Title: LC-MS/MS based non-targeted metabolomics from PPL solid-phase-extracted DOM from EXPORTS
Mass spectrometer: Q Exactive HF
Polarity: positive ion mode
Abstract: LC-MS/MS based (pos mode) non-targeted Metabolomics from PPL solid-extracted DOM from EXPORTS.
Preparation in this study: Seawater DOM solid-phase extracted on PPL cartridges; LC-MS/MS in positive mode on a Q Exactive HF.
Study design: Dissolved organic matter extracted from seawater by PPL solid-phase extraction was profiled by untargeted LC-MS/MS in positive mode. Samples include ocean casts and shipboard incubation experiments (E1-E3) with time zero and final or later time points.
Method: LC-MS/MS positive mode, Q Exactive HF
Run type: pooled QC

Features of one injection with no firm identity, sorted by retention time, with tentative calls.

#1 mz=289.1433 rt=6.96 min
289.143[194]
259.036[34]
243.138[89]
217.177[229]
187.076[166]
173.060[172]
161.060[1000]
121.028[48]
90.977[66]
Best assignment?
[M+H]+ of C17H20O4; best candidate, uncertain: CC1(C(=O)O)CCCC2(C)c3ccc(O)cc3C(=O)CC12. Class: Prenol lipids. Estimated probability 0.64.
Annotated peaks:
  121.028 C7H5O2+
  161.060 C10H9O2+
  173.060 C11H9O2+
  187.076 C12H11O2+
  243.138 C16H19O2+ (loss of CH2O2)
  289.143 C17H21O4+ (precursor)
Candidates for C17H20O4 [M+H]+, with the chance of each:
  CC1(C(=O)O)CCCC2(C)c3ccc(O)cc3C(=O)CC12 64%
  CC1(C(=O)O)CCCC2(C)c3cc(O)ccc3C(=O)CC12 (in silico) 3%
  other 33%

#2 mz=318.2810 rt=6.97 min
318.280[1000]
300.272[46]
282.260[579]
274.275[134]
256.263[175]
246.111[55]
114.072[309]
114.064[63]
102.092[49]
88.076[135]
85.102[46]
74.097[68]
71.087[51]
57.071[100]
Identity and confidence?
Precursor loses 2 H2O to 282.260. No confident formula. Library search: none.

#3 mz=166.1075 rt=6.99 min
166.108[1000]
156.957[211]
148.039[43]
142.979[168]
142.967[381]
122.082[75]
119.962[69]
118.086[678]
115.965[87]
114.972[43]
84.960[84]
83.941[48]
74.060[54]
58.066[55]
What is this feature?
Ion formula C6H16NO4+; adduct and structure open.

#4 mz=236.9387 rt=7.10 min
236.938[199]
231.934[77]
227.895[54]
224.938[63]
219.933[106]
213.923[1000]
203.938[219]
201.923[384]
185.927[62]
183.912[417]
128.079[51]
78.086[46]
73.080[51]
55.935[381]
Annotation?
Likely inorganic or metal-containing ion. Estimated probability 0.80.

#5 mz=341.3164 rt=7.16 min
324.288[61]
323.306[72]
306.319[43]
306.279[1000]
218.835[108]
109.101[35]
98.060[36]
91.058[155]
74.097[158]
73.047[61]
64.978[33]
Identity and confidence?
A weak lead: FA 18:1;O amide of ethylenediamine, C20H40N2O2, [M+H]+. Estimated probability 0.69.
Annotated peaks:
  74.097 C4H12N+
  306.279 C20H36NO+ (loss of H2O + NH3)
  323.306 C20H39N2O+ (loss of H2O)

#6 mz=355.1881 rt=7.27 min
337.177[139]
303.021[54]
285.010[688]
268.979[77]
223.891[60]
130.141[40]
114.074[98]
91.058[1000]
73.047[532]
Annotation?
Likely siloxane background ion. Estimated probability 0.95.

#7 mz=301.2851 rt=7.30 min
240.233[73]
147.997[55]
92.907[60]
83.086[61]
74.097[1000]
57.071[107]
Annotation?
Tentative composition C17H37N2O2+. Estimated probability 0.66.
Annotated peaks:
  57.071 C4H9+
  74.097 C4H12N+
  83.086 C6H11+
  240.233 C15H30NO+ (loss of C2H7NO)

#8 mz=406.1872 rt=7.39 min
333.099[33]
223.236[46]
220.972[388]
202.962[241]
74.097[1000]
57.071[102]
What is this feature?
No confident formula. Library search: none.

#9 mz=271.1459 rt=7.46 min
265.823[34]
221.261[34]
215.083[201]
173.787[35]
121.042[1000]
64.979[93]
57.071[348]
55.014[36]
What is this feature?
Precursor loses C4H8 to 215.083. Formula candidates: C14H24O3P+ (score 0.60, explains 61%); C15H24ClO2+ (score 0.13, explains 61%). Top candidate: [M+H]+ of C14H23O3P. Under C14H24O3P+: fragments: 215.083 C10H16O3P+, 57.071 C4H9+. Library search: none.

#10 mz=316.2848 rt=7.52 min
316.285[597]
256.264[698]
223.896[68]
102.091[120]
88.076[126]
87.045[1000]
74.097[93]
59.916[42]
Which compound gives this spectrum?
[M+H]+ of C18H37NO3; a weak lead is 2-[dodecyl(2-hydroxyethyl)amino]ethyl acetate, CCCCCCCCCCCCN(CCO)CCOC(C)=O or something close to it. Estimated probability 0.58.
Annotated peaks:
  74.097 C4H12N+
  87.045 C4H7O2+
  88.076 C4H10NO+
  102.091 C5H12NO+
  256.264 C16H34NO+ (loss of C2H4O2)
  316.285 C18H38NO3+ (precursor)
Candidates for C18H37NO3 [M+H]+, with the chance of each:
  2-[dodecyl(2-hydroxyethyl)amino]ethyl acetate, CCCCCCCCCCCCN(CCO)CCOC(C)=O 58%
  other 42%

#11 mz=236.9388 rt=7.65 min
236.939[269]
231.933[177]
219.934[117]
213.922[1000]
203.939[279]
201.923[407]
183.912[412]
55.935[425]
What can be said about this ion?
Likely inorganic or metal-containing ion. Estimated probability 0.80.

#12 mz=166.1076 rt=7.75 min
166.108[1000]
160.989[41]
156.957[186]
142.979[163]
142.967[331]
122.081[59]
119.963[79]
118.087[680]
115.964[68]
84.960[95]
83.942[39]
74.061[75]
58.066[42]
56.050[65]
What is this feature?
Ion formula C6H16NO4+; adduct and structure open.

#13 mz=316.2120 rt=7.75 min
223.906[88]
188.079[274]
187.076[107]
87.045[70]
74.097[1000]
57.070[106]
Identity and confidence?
Tentative composition C16H30NO5+. Estimated probability 0.88.
Annotated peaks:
  57.070 C4H9+
  74.097 C4H12N+
  87.045 C4H7O2+

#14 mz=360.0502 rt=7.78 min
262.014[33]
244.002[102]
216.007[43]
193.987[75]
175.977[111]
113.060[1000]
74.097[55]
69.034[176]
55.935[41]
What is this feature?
Formula candidates: C12H14N3O8S+ (score 0.42, explains 78%). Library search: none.

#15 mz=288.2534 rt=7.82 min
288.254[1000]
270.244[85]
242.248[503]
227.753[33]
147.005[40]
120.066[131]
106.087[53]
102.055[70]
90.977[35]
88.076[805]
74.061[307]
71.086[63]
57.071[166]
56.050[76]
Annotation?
Likely formula C16H33NO3 ([M+H]+, ion C16H34NO3+). Class: Carboxylic acids and derivatives. Estimated probability 0.95.
Annotated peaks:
  56.050 C3H6N+
  57.071 C4H9+
  71.086 C5H11+
  74.061 C3H8NO+
  88.076 C4H10NO+
  102.055 C4H8NO2+
  106.087 C4H12NO2+
  120.066 C4H10NO3+
  242.248 C15H32NO+ (loss of CH2O2)
  270.244 C16H32NO2+ (loss of H2O)
  288.254 C16H34NO3+ (precursor)
Candidates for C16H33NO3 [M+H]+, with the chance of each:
  2-[dodecyl(2-hydroxyethyl)amino]acetic acid, CCCCCCCCCCCCN(CCO)CC(=O)O 25%
  other 75%

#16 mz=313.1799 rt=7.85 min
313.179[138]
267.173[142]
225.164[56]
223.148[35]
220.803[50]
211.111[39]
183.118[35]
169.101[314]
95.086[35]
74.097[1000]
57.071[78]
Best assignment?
Ion formula C20H25O3+; adduct and structure open. Another ion of the same compound would help confirm this. Much of the strong signal is not assigned to this ion.

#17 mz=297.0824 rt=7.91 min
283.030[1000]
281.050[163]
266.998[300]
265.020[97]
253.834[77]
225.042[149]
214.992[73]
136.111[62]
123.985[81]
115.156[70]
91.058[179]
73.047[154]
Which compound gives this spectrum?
Reads as iron adduct ion (FeC10H25O4S+). Estimated probability 0.68.

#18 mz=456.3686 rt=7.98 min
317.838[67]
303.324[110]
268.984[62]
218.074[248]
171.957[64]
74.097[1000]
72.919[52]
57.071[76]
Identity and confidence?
Tentative composition C26H50NO5+. Estimated probability 0.58.
Annotated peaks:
  57.071 C4H9+
  74.097 C4H12N+

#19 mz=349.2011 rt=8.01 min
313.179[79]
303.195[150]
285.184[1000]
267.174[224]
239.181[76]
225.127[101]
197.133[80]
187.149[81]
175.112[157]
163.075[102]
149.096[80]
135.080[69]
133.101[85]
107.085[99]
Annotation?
Likely formula C20H28O5 ([M+H]+, ion C20H29O5+).

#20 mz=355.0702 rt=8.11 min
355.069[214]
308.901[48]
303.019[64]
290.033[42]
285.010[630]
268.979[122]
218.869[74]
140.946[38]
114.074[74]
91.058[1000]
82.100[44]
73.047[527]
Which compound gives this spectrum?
Likely siloxane background ion. Estimated probability 0.95.

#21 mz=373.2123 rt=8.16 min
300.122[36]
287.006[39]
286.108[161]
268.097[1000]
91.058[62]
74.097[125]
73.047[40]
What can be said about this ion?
Formula candidates: C21H29N2O4+ (score 0.11, explains 27%). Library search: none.

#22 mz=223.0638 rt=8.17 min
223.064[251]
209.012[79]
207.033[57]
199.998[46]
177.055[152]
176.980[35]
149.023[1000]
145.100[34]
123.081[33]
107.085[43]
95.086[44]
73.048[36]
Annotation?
Reads as calcium adduct ion (CaC10H15O3+). Estimated probability 0.57.

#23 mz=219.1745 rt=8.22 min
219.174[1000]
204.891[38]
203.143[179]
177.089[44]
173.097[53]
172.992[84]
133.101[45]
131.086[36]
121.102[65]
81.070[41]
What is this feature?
Likely formula C15H22O ([M+H]+, ion C15H23O+). Estimated probability 0.70.
Annotated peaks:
  81.070 C6H9+
  121.102 C9H13+ (loss of C6H10O)
  131.086 C10H11+ (loss of C5H12O)
  133.101 C10H13+ (loss of C5H10O)
  203.143 C14H19O+ (loss of CH4)
  219.174 C15H23O+ (precursor)
Candidates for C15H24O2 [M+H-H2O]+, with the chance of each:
  3,5-Di-tert-butyl-4-hydroxybenzyl alcohol, CC(C)(C)c1cc(CO)cc(C(C)(C)C)c1O 18%
  other 82%

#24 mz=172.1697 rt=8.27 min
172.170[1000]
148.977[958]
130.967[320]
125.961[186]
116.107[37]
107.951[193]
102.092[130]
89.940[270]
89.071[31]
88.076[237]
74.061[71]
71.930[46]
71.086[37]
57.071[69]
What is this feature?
Tentative composition C10H22NO+. Much of the strong signal is not assigned to this ion.

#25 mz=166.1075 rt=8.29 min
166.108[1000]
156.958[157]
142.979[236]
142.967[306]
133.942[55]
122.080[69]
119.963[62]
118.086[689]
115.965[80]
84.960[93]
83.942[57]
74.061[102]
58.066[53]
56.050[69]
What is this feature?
Ion formula C6H16NO4+; adduct and structure open.

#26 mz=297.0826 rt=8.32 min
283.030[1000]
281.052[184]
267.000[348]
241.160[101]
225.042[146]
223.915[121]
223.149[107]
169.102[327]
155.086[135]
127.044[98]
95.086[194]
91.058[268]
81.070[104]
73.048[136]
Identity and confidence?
Reads as iron adduct ion (FeC10H25O4S+). Estimated probability 0.68.

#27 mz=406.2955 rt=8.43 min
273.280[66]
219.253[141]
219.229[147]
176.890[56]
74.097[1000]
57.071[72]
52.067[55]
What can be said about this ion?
Tentative composition C24H40NO4+. Estimated probability 0.71.
Annotated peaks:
  57.071 C4H9+
  74.097 C4H12N+

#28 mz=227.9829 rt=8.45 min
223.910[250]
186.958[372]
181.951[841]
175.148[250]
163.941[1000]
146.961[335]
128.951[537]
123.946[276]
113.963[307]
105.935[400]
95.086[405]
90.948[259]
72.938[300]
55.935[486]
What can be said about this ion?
Likely inorganic or metal-containing ion. Estimated probability 0.80.

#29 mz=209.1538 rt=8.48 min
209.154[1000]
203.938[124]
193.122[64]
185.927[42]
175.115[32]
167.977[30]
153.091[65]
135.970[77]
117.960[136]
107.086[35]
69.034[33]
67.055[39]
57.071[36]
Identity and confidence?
Tentative composition C13H21O2+.
